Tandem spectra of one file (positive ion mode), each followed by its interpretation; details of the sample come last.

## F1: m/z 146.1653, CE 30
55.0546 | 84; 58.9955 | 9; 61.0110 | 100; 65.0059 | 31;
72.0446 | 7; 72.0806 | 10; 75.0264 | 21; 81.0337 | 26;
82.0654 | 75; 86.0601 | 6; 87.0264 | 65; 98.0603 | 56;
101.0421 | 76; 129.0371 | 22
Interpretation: Tentative composition C7H20N3+. Much of the strong signal is not assigned to this ion. The spectrum may be mixed. RT = 13.6 min

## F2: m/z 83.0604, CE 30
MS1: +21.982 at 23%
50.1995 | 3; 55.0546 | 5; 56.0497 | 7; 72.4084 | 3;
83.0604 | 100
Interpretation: Ion C4H7N2+, likely [M+H]+ of C4H6N2; structure open. RT = 13.9 min

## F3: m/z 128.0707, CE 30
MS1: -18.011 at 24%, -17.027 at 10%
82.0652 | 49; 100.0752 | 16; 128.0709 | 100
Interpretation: The ion is C6H10NO2+. A better scan would help confirm this. (p = 0.96). RT = 13.7 min.
Annotated peaks: 128.0709 = C6H10NO2+ (precursor) | 100.0752 = C5H10NO+ (CO lost) | 82.0652 = C5H8N+ (CH2O2 lost)

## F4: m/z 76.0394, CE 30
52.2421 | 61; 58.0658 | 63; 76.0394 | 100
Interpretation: The ion is C2H6NO2+. A better scan would help confirm this. Much of the strong signal is not assigned to this ion. RT = 13.8 min

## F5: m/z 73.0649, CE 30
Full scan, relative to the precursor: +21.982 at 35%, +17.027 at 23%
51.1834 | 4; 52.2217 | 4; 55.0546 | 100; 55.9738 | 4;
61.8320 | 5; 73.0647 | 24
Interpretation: Ion C4H9O+, likely [M+H]+ of C4H8O; structure open. Likely class: Organooxygen compounds. (p = 0.96). RT = 13.6 min.
Ranked candidates for C4H8O [M+H]+: 26% 2-methylpropanal, CC(C)C=O | 7% 3-Buten-1-ol, C=CCCO | 6% Cyclobutanol, OC1CCC1 | 6% Butanone, CCC(C)=O | 55% not listed
Annotated peaks: 73.0647 = C4H9O+ (precursor) | 55.0546 = C4H7+ (H2O lost)

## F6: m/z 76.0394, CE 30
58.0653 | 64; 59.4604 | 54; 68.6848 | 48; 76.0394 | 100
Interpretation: Tentative composition C2H6NO2+. A better scan would help confirm this. Much of the strong signal is not assigned to this ion. RT = 13.6 min

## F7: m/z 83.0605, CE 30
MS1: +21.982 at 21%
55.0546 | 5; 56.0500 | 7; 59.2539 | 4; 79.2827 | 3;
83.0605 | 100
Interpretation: Ion C4H7N2+, likely [M+H]+ of C4H6N2; structure open. RT = 13.7 min

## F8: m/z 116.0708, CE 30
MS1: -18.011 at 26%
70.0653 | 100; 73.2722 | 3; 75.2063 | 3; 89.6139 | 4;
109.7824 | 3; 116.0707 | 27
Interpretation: [M+H]+ of C5H9NO2, probably Proline, O=C(O)C1CCCN1. Likely class: Carboxylic acids and derivatives. A better scan would help confirm this. (p = 0.84). RT = 13.7 min.
Ranked candidates for C5H9NO2 [M+H]+: 84% Proline, O=C(O)C1CCCN1 | 16% not listed
Annotated peaks: 116.0707 = C5H10NO2+ (precursor) | 70.0653 = C4H8N+ pyrrolinium (proline/pyrrolidine immonium)

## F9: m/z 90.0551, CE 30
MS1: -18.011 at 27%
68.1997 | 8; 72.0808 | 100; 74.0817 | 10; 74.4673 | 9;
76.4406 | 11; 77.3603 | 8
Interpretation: The ion is C3H8NO2+. A better scan would help confirm this. Much of the strong signal is not assigned to this ion. RT = 13.8 min

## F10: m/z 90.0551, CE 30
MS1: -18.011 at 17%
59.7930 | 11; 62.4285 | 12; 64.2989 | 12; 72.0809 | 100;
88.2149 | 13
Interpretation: The ion is C3H8NO2+. A better scan would help confirm this. Much of the strong signal is not assigned to this ion. RT = 13.8 min

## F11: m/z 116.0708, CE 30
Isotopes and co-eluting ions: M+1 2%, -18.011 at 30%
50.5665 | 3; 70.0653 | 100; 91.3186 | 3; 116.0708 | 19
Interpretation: Ion C5H10NO2+, likely [M+H]+ of C5H9NO2; structure open. Likely class: Carboxylic acids and derivatives. A better scan would help confirm this. (p = 0.73). RT = 13.8 min.
Ranked candidates for C5H9NO2 [M+H]+: 32% Proline, O=C(O)C1CCCN1 | 68% not listed
Annotated peaks: 116.0708 = C5H10NO2+ (precursor) | 70.0653 = C4H8N+ (CH2O2 lost)

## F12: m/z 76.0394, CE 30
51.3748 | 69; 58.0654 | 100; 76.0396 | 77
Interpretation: The ion is C2H6NO2+. A better scan would help confirm this. Much of the strong signal is not assigned to this ion. RT = 13.9 min

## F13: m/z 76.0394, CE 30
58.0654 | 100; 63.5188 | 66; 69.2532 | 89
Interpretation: The ion is C2H6NO2+. A better scan would help confirm this. Much of the strong signal is not assigned to this ion. RT = 13.7 min

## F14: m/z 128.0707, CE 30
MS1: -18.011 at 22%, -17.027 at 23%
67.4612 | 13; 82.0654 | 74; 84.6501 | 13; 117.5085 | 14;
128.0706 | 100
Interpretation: The ion is C6H10NO2+. A better scan would help confirm this. (p = 0.98). RT = 13.9 min.
Annotated peaks: 128.0706 = C6H10NO2+ (precursor) | 82.0654 = C5H8N+ (CH2O2 lost)

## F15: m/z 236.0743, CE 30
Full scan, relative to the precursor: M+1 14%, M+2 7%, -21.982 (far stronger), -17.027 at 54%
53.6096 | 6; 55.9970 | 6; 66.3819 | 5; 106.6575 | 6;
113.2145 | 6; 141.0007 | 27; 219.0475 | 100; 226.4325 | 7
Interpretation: The ion is C12H14NO2S+. (p = 0.92). RT = 13.8 min.
Annotated peaks: 219.0475 = C12H11O2S+ (NH3 lost) | 141.0007 = C6H5O2S+ (C6H9N lost)

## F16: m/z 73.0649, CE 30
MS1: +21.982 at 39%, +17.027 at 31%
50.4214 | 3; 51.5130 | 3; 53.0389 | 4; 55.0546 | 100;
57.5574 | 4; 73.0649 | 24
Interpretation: Ion C4H9O+, likely [M+H]+ of C4H8O; structure open. Likely class: Organooxygen compounds. (p = 0.95). RT = 13.7 min.
Ranked candidates for C4H8O [M+H]+: 47% Butanone, CCC(C)=O | 11% 2-methylpropanal, CC(C)C=O | 42% not listed
Annotated peaks: 73.0649 = C4H9O+ (precursor) | 55.0546 = C4H7+ (H2O lost)

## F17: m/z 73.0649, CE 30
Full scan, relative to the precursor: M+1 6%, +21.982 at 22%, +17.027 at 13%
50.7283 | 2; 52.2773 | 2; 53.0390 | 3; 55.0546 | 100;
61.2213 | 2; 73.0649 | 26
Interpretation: Ion C4H9O+, likely [M+H]+ of C4H8O; structure open. (p = 0.88). RT = 13.9 min.
Ranked candidates for C4H8O [M+H]+: 18% Butanal, CCCC=O | 9% 2-methylpropanal, CC(C)C=O | 7% Butanone, CCC(C)=O | 5% Cyclobutanol, OC1CCC1 | 3% Tetrahydrofuran, C1CCOC1 | 58% not listed
Annotated peaks: 73.0649 = C4H9O+ (precursor) | 55.0546 = C4H7+ (H2O lost)

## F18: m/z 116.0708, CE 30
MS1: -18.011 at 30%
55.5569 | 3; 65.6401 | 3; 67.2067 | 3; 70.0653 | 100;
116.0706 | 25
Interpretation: Ion C5H10NO2+, likely [M+H]+ of C5H9NO2; structure open. Likely class: Carboxylic acids and derivatives. A better scan would help confirm this. (p = 0.73). RT = 13.9 min.
Ranked candidates for C5H9NO2 [M+H]+: 32% Proline, O=C(O)C1CCCN1 | 68% not listed
Annotated peaks: 116.0706 = C5H10NO2+ (precursor) | 70.0653 = C4H8N+ (CH2O2 lost)

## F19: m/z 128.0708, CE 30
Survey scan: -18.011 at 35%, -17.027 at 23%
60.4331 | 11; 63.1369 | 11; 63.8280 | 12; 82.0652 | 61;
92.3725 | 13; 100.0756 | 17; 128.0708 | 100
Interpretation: The ion is C6H10NO2+. A better scan would help confirm this. (p = 0.98). RT = 13.8 min.
Annotated peaks: 128.0708 = C6H10NO2+ (precursor) | 100.0756 = C5H10NO+ (CO lost) | 82.0652 = C5H8N+ (CH2O2 lost)

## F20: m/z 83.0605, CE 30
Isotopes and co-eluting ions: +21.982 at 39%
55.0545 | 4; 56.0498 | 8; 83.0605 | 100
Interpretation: Ion C4H7N2+, likely [M+H]+ of C4H6N2; structure open. (p = 0.93). RT = 13.8 min.
Ranked candidates for C4H6N2 [M+H]+: 10% Fomepizole, Cc1cn[nH]c1 | 5% 4-methylimidazole, Cc1cnc[nH]1 | 4% N-methylpyrazole, Cn1cccn1 | 3% 5-methyl-1H-pyrazole, Cc1ccn[nH]1 | 3% 1-Methylimidazole, Cn1ccnc1 | 75% not listed
Annotated peaks: 83.0605 = C4H7N2+ (precursor) | 56.0498 = C3H6N+ (HCN lost)

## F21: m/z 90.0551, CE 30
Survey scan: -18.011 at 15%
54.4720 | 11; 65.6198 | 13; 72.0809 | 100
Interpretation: The ion is C3H8NO2+. A better scan would help confirm this. Much of the strong signal is not assigned to this ion. RT = 13.7 min

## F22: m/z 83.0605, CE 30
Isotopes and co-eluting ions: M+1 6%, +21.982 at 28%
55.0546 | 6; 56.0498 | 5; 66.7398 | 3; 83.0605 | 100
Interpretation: Ion C4H7N2+, likely [M+H]+ of C4H6N2; structure open. RT = 13.8 min

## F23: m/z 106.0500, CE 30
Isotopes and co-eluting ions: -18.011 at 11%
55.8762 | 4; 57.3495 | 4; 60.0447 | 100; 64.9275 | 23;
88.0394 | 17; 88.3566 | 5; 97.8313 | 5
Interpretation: Tentatively SERINE, NC(CO)C(=O)O (C3H7NO3, [M+H]+). Likely class: Carboxylic acids and derivatives. (p = 0.62). RT = 13.8 min.
Ranked candidates for C3H7NO3 [M+H]+: 62% SERINE, NC(CO)C(=O)O | 38% not listed
Annotated peaks: 88.0394 = C3H6NO2+ (H2O lost) | 60.0447 = C2H6NO+ (CH2O2 lost)

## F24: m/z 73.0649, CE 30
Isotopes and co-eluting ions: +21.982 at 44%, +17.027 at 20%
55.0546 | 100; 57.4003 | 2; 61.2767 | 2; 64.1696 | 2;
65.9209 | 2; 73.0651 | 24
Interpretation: The ion is C4H9O+. A better scan would help confirm this. (p = 0.98). RT = 13.7 min.
Ranked candidates for C4H8O [M+H]+: 13% 2-methylpropanal, CC(C)C=O | 7% Butanone, CCC(C)=O | 3% Butanal, CCCC=O | 77% not listed
Annotated peaks: 73.0651 = C4H9O+ (precursor) | 55.0546 = C4H7+ (H2O lost)

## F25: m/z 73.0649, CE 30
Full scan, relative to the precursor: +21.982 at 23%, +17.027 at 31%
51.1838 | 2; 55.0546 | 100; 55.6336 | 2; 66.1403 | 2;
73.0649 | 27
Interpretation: Ion C4H9O+, likely [M+H]+ of C4H8O; structure open. A better scan would help confirm this. (p = 0.82). RT = 13.8 min.
Ranked candidates for C4H8O [M+H]+: 16% Butanal, CCCC=O | 8% 2-methylpropanal, CC(C)C=O | 6% Butanone, CCC(C)=O | 5% Cyclobutanol, OC1CCC1 | 3% Tetrahydrofuran, C1CCOC1 | 62% not listed
Annotated peaks: 73.0649 = C4H9O+ (precursor) | 55.0546 = C4H7+ (H2O lost)

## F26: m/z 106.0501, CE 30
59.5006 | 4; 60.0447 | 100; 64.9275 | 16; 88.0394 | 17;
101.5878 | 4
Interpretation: Tentatively SERINE, NC(CO)C(=O)O (C3H7NO3, [M+H]+). Likely class: Carboxylic acids and derivatives. (p = 0.62). RT = 13.7 min.
Ranked candidates for C3H7NO3 [M+H]+: 62% SERINE, NC(CO)C(=O)O | 38% not listed
Annotated peaks: 88.0394 = C3H6NO2+ (H2O lost) | 60.0447 = C2H6NO+ (CH2O2 lost)

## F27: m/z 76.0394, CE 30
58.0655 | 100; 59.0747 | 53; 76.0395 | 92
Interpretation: The ion is C2H6NO2+. Much of the strong signal is not assigned to this ion. RT = 13.9 min

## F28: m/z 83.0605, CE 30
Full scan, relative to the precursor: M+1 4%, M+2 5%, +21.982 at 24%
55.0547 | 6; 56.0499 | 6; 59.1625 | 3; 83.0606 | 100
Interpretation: Ion C4H7N2+, likely [M+H]+ of C4H6N2; structure open. RT = 13.7 min

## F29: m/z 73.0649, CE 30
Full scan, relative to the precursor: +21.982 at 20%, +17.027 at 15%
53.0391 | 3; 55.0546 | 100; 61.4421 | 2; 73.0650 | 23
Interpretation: Ion C4H9O+, likely [M+H]+ of C4H8O; structure open. Likely class: Organooxygen compounds. (p = 0.95). RT = 13.9 min.
Ranked candidates for C4H8O [M+H]+: 47% Butanone, CCC(C)=O | 11% 2-methylpropanal, CC(C)C=O | 42% not listed
Annotated peaks: 73.0650 = C4H9O+ (precursor) | 55.0546 = C4H7+ (H2O lost)

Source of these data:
Sample origin: Arabidopsis thaliana
Acquired on: Thermo Q Exactive HF hybrid Orbitrap
Run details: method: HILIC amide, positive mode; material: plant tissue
Dataset: Arabidopsis Nit1 knockout metabolomics
